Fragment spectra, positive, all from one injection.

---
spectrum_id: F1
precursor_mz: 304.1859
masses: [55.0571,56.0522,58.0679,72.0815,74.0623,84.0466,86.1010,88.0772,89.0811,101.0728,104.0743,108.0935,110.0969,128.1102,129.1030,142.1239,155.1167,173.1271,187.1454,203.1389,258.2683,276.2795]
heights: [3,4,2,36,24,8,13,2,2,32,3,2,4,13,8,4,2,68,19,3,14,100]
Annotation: Tentative composition C13H26N3O5+. Much of the strong signal is not assigned to this ion. RT 0.9 min.

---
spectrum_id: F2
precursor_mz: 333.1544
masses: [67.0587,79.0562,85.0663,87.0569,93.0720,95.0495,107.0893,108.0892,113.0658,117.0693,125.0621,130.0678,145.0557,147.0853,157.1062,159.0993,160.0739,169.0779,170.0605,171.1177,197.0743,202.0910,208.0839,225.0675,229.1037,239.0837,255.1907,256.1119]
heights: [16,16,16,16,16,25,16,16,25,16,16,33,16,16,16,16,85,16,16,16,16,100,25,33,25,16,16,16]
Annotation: Low-mass fragments fit 125.0621 C7H9O2+, 93.0720 C7H9+, 87.0569 C3H7N2O+, 79.0562 C6H7+. Formula: undetermined. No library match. RT 0.9 min.

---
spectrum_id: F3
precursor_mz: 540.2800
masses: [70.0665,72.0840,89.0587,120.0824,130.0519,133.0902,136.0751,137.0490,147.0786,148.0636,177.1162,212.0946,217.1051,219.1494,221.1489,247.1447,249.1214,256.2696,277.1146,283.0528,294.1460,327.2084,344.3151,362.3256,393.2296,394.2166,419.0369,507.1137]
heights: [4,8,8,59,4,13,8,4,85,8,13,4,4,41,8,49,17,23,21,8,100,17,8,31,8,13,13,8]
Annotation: Tentative composition C28H38N5O6+. RT 0.9 min.
Possible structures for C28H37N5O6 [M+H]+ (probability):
- CC(C)C(NC(=O)C(N)Cc1ccccc1)C(=O)NC(Cc1ccccc1)C(=O)NC(CCC(N)=O)C(=O)O (in silico) 8%
- CC(C)C(N)C(=O)NC(Cc1ccccc1)C(=O)NC(Cc1ccccc1)C(=O)NC(CCC(N)=O)C(=O)O (in silico) 4%
- not listed 88%

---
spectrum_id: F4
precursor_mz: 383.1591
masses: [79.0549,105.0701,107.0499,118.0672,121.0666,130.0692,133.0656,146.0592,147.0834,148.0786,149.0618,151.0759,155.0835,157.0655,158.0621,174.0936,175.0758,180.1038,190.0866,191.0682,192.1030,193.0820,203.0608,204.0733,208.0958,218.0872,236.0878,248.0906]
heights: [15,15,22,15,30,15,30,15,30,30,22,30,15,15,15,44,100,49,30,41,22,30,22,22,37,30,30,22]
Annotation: Low-mass fragments fit 79.0549 C6H7+. Formula: undetermined. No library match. RT 0.9 min.

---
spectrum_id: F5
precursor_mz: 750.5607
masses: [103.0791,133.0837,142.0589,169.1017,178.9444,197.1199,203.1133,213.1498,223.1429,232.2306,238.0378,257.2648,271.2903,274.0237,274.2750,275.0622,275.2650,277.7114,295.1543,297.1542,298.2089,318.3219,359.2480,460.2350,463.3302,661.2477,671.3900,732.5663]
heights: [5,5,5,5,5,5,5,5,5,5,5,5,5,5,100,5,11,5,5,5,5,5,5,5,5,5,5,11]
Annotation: Ranked ion formulas (unconfirmed): C40H81NO9P+ (43% of fragment height). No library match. RT 0.9 min.

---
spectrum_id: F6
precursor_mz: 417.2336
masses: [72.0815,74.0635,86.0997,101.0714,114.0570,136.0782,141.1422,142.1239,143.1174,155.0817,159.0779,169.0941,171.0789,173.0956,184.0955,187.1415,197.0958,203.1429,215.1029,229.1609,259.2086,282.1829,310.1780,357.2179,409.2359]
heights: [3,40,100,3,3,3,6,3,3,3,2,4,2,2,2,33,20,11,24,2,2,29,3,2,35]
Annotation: Tentative composition C18H33N4O7+. The call may need more than this one scan. Much of the strong signal is not assigned to this ion. RT 0.8 min.

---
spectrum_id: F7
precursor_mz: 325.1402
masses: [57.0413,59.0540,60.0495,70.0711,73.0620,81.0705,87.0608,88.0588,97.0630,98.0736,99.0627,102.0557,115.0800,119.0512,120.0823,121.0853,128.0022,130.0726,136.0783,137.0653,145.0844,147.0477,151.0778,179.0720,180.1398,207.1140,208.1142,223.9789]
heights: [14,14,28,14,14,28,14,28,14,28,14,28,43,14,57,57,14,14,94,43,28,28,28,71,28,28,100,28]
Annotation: Low-mass fragments fit 120.0823 C8H10N+, 102.0557 C4H8NO2+. Possible markers: 120.0823 (phenylalanine immonium). Formula: undetermined. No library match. RT 0.9 min.

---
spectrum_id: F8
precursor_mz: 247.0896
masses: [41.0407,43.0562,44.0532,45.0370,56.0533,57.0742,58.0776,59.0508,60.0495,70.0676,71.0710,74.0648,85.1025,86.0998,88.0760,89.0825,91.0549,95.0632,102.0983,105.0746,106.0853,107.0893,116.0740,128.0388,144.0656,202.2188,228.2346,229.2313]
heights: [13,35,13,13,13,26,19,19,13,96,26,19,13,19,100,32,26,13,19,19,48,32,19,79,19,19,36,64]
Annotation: Low-mass fragments fit 88.0760 C4H10NO+, 59.0508 C3H7O+. Formula: undetermined. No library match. The spectrum may be mixed. RT 0.9 min.

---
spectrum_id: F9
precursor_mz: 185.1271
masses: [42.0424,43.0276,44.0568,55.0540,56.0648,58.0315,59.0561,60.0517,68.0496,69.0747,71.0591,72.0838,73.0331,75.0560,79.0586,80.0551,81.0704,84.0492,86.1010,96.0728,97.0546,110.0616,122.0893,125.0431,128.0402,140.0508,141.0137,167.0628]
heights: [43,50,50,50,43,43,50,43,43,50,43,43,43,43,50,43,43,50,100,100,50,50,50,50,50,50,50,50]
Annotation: Tentative composition C9H17N2O2+. Another ion of the same compound would help confirm this. Much of the strong signal is not assigned to this ion. RT 0.8 min.

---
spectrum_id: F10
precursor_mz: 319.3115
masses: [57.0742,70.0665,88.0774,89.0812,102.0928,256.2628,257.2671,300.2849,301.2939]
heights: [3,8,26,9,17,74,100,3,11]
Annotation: Low-mass fragments fit 88.0774 C4H10NO+, 70.0665 C4H8N+. Formula: undetermined. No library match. RT 0.9 min.

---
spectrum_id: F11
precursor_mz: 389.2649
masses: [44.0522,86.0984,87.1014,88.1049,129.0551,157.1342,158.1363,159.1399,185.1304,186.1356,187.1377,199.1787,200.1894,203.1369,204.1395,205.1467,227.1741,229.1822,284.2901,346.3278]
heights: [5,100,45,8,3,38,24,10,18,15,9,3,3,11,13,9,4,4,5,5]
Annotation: C18H35N4O5+; most likely C18H34N4O5 as [M+H]+. No structure assigned. What was isolated is the M+2 isotope of that ion. RT 0.8 min.

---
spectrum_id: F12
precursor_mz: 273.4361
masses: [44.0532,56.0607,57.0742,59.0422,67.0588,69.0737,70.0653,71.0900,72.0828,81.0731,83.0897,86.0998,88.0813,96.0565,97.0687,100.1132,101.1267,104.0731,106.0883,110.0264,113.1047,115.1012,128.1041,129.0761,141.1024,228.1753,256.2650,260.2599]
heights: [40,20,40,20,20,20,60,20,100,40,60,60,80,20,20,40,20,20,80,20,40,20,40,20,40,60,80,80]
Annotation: Low-mass fragments fit 72.0828 C4H10N+, 70.0653 C4H8N+. Possible markers: 70.0653 (proline immonium). Formula: undetermined. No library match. RT 0.9 min.

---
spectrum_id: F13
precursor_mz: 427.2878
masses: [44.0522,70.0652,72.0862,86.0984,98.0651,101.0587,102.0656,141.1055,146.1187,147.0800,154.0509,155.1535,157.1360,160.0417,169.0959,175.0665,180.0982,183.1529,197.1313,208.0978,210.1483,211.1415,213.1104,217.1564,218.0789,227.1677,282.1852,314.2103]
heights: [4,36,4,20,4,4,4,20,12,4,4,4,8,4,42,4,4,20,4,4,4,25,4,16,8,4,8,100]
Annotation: Low-mass fragments fit 157.1360 C8H17N2O+, 86.0984 C5H12N+, 70.0652 C4H8N+. Possible markers: 86.0984 (leucine or isoleucine immonium), 70.0652 (proline immonium). Formula: undetermined. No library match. RT 0.9 min.

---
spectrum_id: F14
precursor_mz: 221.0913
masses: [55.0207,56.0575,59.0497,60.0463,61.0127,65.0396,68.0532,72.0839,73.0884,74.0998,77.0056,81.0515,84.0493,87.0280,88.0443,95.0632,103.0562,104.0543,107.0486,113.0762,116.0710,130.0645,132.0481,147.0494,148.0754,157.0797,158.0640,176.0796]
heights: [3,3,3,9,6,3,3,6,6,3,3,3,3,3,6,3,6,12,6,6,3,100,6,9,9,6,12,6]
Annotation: Tentative composition C11H13N2O3+. RT 0.9 min.
Possible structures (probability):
- Indole-3-pyrubate, O=C(O)C(=O)Cc1c[nH]c2ccccc12 as [M+NH4]+ 10%
- 2-hydroxy-tryptophan, NC(Cc1c(O)[nH]c2ccccc12)C(=O)O as [M+H]+ 5%
- not listed 85%

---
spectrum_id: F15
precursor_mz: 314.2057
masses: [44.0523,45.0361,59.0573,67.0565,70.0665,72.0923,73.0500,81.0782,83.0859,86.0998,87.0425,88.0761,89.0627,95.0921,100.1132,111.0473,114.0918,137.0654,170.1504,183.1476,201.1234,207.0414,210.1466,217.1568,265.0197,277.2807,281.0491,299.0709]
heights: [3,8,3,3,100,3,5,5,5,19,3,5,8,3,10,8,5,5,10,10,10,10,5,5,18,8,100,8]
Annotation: Tentative composition C15H28N3O4+. The call may need more than this one scan. Much of the strong signal is not assigned to this ion. RT 0.9 min.

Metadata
Organism or sample type: Haliotis discus hannai
MS platform: ABI Sciex 5600 TripleTOF
Material: hepatopancreas
Method: positive ion mode, HILIC
Acclimation: 30 °C for 62 days
Treatment: 31 °C acute heat for 3 hours
Run details: heat exposure: group H exposure to 31°C for 3hours; chromatography: HILIC; Acquity UPLC BEH Amide (100 x 2.1mm, 1.7µm)
Study: Metabolomics Adaptation of Juvenile Pacific Abalone Haliotis discus hannai to Heat Stress
Repository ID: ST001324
